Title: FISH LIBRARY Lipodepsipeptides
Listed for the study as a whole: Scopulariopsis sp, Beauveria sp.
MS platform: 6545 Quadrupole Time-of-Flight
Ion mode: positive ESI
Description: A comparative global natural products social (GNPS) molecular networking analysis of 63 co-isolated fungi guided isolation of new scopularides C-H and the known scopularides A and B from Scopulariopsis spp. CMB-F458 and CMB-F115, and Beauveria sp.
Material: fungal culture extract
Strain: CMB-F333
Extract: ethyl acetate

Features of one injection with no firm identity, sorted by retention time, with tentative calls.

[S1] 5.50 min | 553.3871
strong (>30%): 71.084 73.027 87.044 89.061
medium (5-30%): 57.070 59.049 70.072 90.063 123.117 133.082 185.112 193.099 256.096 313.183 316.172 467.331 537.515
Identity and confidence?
Ion formula probably C30H58NaO5S+. Another ion of the same compound would help confirm this.
Annotated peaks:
- 57.070: C4H9+
- 59.049: C3H7O+
- 71.084: C5H11+
- 73.027: C3H5O2+
- 87.044: C4H7O2+
- 123.117: C9H15+
- 185.112: C8H18NaO3+

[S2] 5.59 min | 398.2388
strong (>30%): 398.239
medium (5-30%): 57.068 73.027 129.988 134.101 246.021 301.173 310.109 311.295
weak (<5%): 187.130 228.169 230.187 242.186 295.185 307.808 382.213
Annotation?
Low-mass fragments fit 73.027 C3H5O2+, 57.068 C4H9+. No confident formula. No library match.

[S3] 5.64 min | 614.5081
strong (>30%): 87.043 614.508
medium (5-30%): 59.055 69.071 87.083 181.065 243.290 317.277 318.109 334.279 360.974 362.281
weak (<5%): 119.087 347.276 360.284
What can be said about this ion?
Low-mass fragments fit 87.043 C4H7O2+, 69.071 C5H9+. No confident formula. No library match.
